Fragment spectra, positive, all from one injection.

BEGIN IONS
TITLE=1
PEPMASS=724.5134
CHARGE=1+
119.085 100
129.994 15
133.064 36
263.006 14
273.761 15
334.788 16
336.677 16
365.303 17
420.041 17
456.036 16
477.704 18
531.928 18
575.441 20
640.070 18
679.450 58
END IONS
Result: Tentative composition C44H70NO7+. RT 952 s. Collision energy 25.

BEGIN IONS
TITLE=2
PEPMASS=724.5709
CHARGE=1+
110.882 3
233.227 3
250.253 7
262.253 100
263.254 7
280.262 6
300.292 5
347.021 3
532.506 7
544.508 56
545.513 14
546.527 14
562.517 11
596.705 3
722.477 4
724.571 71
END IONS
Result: The ion is C42H78NO8+. RT 1065 s. Collision energy 25.

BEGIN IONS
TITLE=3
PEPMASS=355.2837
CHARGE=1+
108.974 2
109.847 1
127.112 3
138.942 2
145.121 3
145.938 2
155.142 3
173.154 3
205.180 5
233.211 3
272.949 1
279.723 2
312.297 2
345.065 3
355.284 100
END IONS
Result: Tentative composition C21H39O4+. RT 1001 s. Collision energy 25.

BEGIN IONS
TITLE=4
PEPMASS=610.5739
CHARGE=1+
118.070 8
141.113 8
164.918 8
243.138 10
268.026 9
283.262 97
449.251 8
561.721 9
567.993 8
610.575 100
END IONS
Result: The ion is C38H76NO4+. This scan alone may not settle the call. RT 944 s. Collision energy 25.
Peak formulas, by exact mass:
- 610.575 C38H76NO4+ precursor
- 283.262 C18H35O2+
Chance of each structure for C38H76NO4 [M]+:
- bis(2-hexadecanoyloxyethyl)-dimethylazanium, CCCCCCCCCCCCCCCC(=O)OCC[N+](C)(C)CCOC(=O)CCCCCCCCCCCCCCC, p=0.33
- CCC(CCCC(C)CCCC(C)C)CC(=O)OCC[N+](C)(C)CCOC(=O)CC(CC)CCCC(C)CCCC(C)C, p=0.04
- CCC(CCCC(C)CCCC(C)C)CC(=O)OCC[N+](C)(C)CCOC(=O)CCC(C)CCCC(C)CCCC(C)C, p=0.04
- CC(C)CCCC(C)CCCC(C)CCC(=O)OCC[N+](C)(C)CCOC(=O)CCC(C)CCCC(C)CCCC(C)C, p=0.04
- other, p=0.55

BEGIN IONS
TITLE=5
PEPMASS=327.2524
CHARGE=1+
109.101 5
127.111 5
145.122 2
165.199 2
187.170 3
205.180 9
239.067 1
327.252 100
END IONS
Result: Tentative composition C19H35O4+. This scan alone may not settle the call. RT 915 s. Collision energy 25.
Peak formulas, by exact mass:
- 327.252 C19H35O4+ precursor
- 205.180 C11H25O3+
- 145.122 C8H17O2+
- 127.111 C8H15O+
- 109.101 C8H13+

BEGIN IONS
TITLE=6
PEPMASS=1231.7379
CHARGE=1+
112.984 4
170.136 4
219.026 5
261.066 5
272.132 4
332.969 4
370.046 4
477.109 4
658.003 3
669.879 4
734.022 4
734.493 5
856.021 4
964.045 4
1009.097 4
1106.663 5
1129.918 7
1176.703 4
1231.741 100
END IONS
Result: Tentative composition C61H105KN10NaO12+. Another ion of the same compound would help confirm this. RT 1040 s. Collision energy 25.

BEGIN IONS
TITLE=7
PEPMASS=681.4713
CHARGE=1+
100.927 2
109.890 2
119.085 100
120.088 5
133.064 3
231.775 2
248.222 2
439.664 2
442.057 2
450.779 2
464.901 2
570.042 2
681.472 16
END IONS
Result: Tentative formulas, best first: C42H65O7+ 0.39. RT 1021 s. Collision energy 25.

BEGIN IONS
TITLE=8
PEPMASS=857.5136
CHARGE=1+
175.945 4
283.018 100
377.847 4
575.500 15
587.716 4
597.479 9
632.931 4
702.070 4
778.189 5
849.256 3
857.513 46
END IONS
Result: Likely formula C43H79O13P ([M+Na]+, ion C43H79NaO13P+). This scan alone may not settle the call. RT 999 s. Collision energy 25.
Peak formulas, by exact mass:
- 857.513 C43H79NaO13P+ precursor
- 575.500 C37H67O4+
- 283.018 C6H13NaO9P+

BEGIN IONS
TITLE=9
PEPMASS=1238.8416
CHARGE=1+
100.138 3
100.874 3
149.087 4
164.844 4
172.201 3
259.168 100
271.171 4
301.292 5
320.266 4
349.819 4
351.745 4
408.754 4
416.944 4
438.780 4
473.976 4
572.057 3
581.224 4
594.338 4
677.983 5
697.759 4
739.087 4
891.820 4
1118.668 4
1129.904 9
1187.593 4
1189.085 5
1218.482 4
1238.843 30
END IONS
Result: Likely formula C63H113N11O12 ([M+Na]+, ion C63H113N11NaO12+). Likely class: Peptidomimetics. This scan alone may not settle the call. RT 1035 s. Collision energy 25.
Peak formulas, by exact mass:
- 1238.843 C63H113N11NaO12+ precursor
- 259.168 C17H23O2+
Chance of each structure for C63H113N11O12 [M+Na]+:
- Alisporivir, CC=CCC(C)C(O)C1C(=O)NC(CC)C(=O)N(C)C(C)C(=O)N(CC)C(C(C)C)C(=O)NC(C(C)C)C(=O)N(C)C(CC(C)C)C(=O)NC(C)C(=O)NC(C)C(=O)N(C)C(CC(C)C)C(=O)N(C)C(CC(C)C)C(=O)N(C)C(C(C)C)C(=O)N1C, p=0.30
- CC=CCC(C)C(O)C1C(=O)NC(CC)C(=O)N(C)C(C)C(=O)N(C)C(CC(C)C)C(=O)NC(C(C)C)C(=O)N(C)C(CC(C)C)C(=O)NC(C)C(=O)NC(C)C(=O)N(C)C(CC(C)C)C(=O)N(C)C(CC(C)C)C(=O)N(C)C(C(C)C)C(=O)N1C, p=0.08
- CC=CCC(C)C(O)C1C(=O)NC(CC)C(=O)N(C)CC(=O)N(C)C(CC(C)C)C(=O)NC(C(C)C)C(=O)N(C)C(CC(C)C)C(=O)NC(C)C(=O)N(C)C(C)C(=O)N(C)C(CC(C)C)C(=O)N(C)C(CC(C)C)C(=O)N(C)C(C(C)C)C(=O)N1C, p=0.06
- Cyclosporin D, CC=CCC(C)C(O)C1C(=O)NC(C(C)C)C(=O)N(C)CC(=O)N(C)C(CC(C)C)C(=O)NC(C(C)C)C(=O)N(C)C(CC(C)C)C(=O)NC(C)C(=O)NC(C)C(=O)N(C)C(CC(C)C)C(=O)N(C)C(CC(C)C)C(=O)N(C)C(C(C)C)C(=O)N1C, p=0.04
- CC=CCC(C)C(O)C1C(=O)NC(CC)C(=O)N(C)CC(=O)N(C)C(CC(C)C)C(=O)NC(C(C)C)C(=O)N(C)C(CC(C)C)C(=O)N(C)C(C)C(=O)NC(C)C(=O)N(C)C(CC(C)C)C(=O)N(C)C(CC(C)C)C(=O)N(C)C(C(C)C)C(=O)N1C, p=0.03
- other, p=0.49

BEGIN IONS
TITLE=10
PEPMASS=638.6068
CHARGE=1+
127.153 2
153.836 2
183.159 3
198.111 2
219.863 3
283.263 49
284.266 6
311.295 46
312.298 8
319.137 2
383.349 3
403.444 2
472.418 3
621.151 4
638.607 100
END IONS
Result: Tentative composition C40H80NO4+. This scan alone may not settle the call. RT 1017 s. Collision energy 25.

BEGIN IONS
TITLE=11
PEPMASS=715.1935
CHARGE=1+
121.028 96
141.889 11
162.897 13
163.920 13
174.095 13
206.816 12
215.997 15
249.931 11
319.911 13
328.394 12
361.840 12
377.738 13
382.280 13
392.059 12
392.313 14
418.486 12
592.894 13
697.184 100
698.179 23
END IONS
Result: Tentative formulas, best first: C28H40KN2O17+ 0.49. RT 945 s. Collision energy 25.

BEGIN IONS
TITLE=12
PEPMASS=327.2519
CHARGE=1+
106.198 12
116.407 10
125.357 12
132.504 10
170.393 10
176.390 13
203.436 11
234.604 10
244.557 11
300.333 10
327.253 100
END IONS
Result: Tentative composition C19H35O4+. This scan alone may not settle the call. Some main peaks are unassigned, so the spectrum may be mixed. RT 938 s. Collision energy 25.

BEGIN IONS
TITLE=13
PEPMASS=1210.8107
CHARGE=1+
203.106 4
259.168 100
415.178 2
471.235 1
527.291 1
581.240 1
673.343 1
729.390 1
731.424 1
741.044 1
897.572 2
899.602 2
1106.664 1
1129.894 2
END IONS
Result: Likely formula C61H109N11O12 ([M+Na]+, ion C61H109N11NaO12+). This scan alone may not settle the call. RT 1038 s. Collision energy 25.
Peak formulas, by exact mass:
- 259.168 C17H23O2+
Chance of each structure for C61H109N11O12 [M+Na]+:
- Cyclosporin B, CC=CCC(C)C(O)C1C(=O)NC(C)C(=O)N(C)CC(=O)N(C)C(CC(C)C)C(=O)NC(C(C)C)C(=O)N(C)C(CC(C)C)C(=O)NC(C)C(=O)NC(C)C(=O)N(C)C(CC(C)C)C(=O)N(C)C(CC(C)C)C(=O)N(C)C(C(C)C)C(=O)N1C, p=0.08
- Cyclosporin E, CC=CCC(C)C(O)C1C(=O)NC(CC)C(=O)N(C)CC(=O)N(C)C(CC(C)C)C(=O)NC(C(C)C)C(=O)N(C)C(CC(C)C)C(=O)NC(C)C(=O)NC(C)C(=O)N(C)C(CC(C)C)C(=O)N(C)C(CC(C)C)C(=O)NC(C(C)C)C(=O)N1C, p=0.06
- CC=CCC(C)C(O)C1C(=O)NC(CC)C(=O)N(C)CC(=O)N(C)C(C(C)C)C(=O)NC(C(C)C)C(=O)N(C)C(CC(C)C)C(=O)NC(C)C(=O)NC(C)C(=O)N(C)C(CC(C)C)C(=O)N(C)C(CC(C)C)C(=O)N(C)C(C(C)C)C(=O)N1C, p=0.04
- cyclosporin A metabolite M21, CC=CCC(C)C(O)C1C(=O)NC(CC)C(=O)N(C)CC(=O)NC(CC(C)C)C(=O)NC(C(C)C)C(=O)N(C)C(CC(C)C)C(=O)NC(C)C(=O)NC(C)C(=O)N(C)C(CC(C)C)C(=O)N(C)C(CC(C)C)C(=O)N(C)C(C(C)C)C(=O)N1C, p=0.04
- CC=CC(C)C(O)C1C(=O)NC(CC)C(=O)N(C)CC(=O)N(C)C(CC(C)C)C(=O)NC(C(C)C)C(=O)N(C)C(CC(C)C)C(=O)NC(C)C(=O)NC(C)C(=O)N(C)C(CC(C)C)C(=O)N(C)C(CC(C)C)C(=O)N(C)C(C(C)C)C(=O)N1C, p=0.03
- other, p=0.75

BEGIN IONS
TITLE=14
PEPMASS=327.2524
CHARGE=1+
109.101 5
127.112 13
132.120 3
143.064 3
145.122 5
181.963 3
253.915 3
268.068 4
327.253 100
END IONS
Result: The ion is C19H35O4+. RT 1005 s. Collision energy 25.
Peak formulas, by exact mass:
- 327.253 C19H35O4+ precursor
- 145.122 C8H17O2+
- 127.112 C8H15O+
- 109.101 C8H13+

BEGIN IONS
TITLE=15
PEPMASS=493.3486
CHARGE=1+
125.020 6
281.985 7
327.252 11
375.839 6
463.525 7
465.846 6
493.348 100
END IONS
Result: Tentative composition C27H50NaO6+. This scan alone may not settle the call. RT 919 s. Collision energy 25.

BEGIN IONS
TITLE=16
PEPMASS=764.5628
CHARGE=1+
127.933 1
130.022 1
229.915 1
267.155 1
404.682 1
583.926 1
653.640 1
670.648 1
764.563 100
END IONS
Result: Tentative composition C42H79NNaO9+. Another ion of the same compound would help confirm this. RT 1064 s. Collision energy 25.

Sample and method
Organism: Hevea spruceana
MS platform: Thermo LTQ XL
Material: latex
Method: positive mode, reversed phase C18
This injection: sample source: Latex; species: H. spruceana; chromatography: Reversed phase; CERI L-column3 C18 Metal-Free column (100 x 2mm, 2µm)
Title: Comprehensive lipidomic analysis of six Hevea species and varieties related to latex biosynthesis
